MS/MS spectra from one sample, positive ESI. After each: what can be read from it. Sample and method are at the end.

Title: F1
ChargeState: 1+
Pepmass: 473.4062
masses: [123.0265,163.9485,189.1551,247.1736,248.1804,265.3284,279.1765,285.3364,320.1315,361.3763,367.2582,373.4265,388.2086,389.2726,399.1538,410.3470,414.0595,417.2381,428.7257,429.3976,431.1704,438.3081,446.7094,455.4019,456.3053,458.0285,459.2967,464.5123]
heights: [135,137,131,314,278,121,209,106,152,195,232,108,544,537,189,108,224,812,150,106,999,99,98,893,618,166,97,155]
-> Tentative composition C28H54N2NaO2+. This ion alone may not settle the call. RT 14.7 min.

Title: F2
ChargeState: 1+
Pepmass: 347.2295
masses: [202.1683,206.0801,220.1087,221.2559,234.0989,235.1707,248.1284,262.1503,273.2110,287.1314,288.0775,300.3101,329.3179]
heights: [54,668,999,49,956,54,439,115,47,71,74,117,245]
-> Tentative composition C18H32N2NaO3+. This ion alone may not settle the call. RT 15.0 min.

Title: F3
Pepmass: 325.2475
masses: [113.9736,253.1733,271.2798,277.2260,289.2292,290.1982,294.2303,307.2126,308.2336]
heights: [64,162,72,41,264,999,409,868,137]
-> Tentative composition C18H33N2O3+. This scan alone may not settle the call. RT 15.0 min.

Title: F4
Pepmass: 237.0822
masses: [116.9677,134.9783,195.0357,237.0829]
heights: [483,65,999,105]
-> Reads as calcium adduct ion (CaC8H21O3S+). RT 15.0 min.

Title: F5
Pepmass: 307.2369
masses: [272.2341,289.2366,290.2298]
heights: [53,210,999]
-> Tentative composition C18H31N2O2+. This ion alone may not settle the call. Much of the strong signal is not assigned to this ion. RT 15.1 min.

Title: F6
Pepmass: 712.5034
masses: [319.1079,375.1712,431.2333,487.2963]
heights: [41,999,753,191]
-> Tentative formulas, best first: C43H71NO5P+ (100% of fragment height). RT 15.1 min.

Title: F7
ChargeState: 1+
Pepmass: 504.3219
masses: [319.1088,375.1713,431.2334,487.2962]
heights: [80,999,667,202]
assignment: ["C17H20O4P+","C21H28O4P+","C25H36O4P+","C29H44O4P+"]
-> Tentative composition C29H47NO4P+. RT 15.2 min.
Ranked candidates for C29H43O4P [M+NH4]+: CC(C)(C)c1cc2c(c(C(C)(C)C)c1)OP(=O)(O)Oc1c(cc(C(C)(C)C)cc1C(C)(C)C)C2 (47%); other (53%)

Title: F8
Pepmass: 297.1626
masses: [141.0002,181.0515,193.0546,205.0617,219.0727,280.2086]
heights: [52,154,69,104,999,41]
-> Ion formula C23H21+; adduct and structure open. This scan alone may not settle the call. Much of the strong signal is not assigned to this ion. RT 15.2 min.

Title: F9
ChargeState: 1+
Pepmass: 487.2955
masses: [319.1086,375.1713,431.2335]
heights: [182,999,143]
assignment: ["C17H20O4P+","C21H28O4P+","C25H36O4P+"]
-> [M+H]+ of C29H43O4P; best candidate, uncertain: CC(C)(C)c1cc2c(c(C(C)(C)C)c1)OP(=O)(O)Oc1c(cc(C(C)(C)C)cc1C(C)(C)C)C2. Likely class: Organic phosphoric acids and derivatives. RT 15.2 min.
Ranked candidates for C29H43O4P [M+H]+: CC(C)(C)c1cc2c(c(C(C)(C)C)c1)OP(=O)(O)Oc1c(cc(C(C)(C)C)cc1C(C)(C)C)C2 (54%); CC(C)(C)c1ccc2c(C(C)(C)C)c1Cc1c(C(C)(C)C)ccc(c1C(C)(C)C)OP(=O)(O)O2 (4%); COP1(=O)Oc2c(cc(C(C)(C)C)cc2C(C)(C)C)-c2cc(C(C)(C)C)cc(C(C)(C)C)c2O1 (4%); CC(C)(C)c1cc2c(c(C(C)(C)C)c1)Cc1c(cc(C(C)(C)C)cc1C(C)(C)C)OP(=O)(O)O2 (4%); other (34%)

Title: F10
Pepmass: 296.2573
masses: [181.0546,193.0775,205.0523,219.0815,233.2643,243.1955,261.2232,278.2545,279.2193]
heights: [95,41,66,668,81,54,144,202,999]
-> Tentative composition C18H34NO2+. RT 15.3 min.

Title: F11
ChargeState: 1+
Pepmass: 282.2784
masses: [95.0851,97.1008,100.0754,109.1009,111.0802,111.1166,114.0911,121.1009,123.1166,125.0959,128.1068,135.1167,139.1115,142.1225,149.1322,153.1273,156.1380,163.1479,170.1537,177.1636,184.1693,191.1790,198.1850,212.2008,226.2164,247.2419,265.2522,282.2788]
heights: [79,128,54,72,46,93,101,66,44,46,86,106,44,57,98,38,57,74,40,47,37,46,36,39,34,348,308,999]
assignment: ["C7H11+","C7H13+","C5H10NO+","C8H13+","C7H11O+","C8H15+","C6H12NO+","C9H13+","C9H15+","C8H13O+","C7H14NO+","C10H15+","C9H15O+","C8H16NO+","C11H17+","C10H17O+","C9H18NO+",null,"C10H20NO+",null,"C11H22NO+",null,"C12H24NO+","C13H26NO+","C14H28NO+","C18H31+","C18H33O+","precursor"]
-> Tentatively the lipid FA 18:1 amide (C18H35NO, [M+H]+). RT 15.3 min.

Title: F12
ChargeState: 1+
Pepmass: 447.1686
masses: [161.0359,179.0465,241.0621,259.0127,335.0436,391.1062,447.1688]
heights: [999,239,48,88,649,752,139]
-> Tentative formulas, best first: C20H33O7P2+ (98% of fragment height). Precursor loses C4H8 to 391.1062. RT 15.3 min.

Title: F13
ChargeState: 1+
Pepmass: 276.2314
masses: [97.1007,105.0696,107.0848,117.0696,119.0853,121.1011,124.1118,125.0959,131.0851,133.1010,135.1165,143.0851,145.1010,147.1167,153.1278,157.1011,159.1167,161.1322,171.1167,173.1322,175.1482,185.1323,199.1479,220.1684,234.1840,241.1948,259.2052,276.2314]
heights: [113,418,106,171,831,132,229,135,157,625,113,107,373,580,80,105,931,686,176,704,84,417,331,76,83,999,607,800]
assignment: ["C7H13+","C8H9+","C8H11+","C9H9+","C9H11+","C9H13+","C8H14N+","C8H13O+","C10H11+","C10H13+","C10H15+","C11H11+","C11H13+","C11H15+","C10H17O+",null,"C12H15+","C12H17+",null,"C13H17+","C13H19+",null,"C15H19+","C14H22NO+","C15H24NO+","C18H25+","C18H27O+","precursor"]
-> Likely formula C18H29NO ([M+H]+, ion C18H30NO+). RT 15.4 min.

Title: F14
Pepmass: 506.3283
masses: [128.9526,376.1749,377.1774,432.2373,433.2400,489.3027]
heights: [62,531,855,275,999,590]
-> Tentative formulas, best first: C29H48NO4S+ (52% of fragment height). Precursor loses NH3 to 489.3027. RT 15.5 min.

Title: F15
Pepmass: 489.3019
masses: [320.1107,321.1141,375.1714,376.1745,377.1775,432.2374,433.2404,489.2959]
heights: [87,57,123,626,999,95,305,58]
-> Tentative composition C29H44O4P+. The selected precursor is its M+2 isotope peak. RT 15.6 min.

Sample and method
Organism: Homo sapiens
Instrument: LTQ Orbitrap Velos
Treatment: MERS-CoV delta16 mutant infection
Material: Calu-3 2B4 cells
Method: lipidomics, positive mode
Time: 3 hours
Title: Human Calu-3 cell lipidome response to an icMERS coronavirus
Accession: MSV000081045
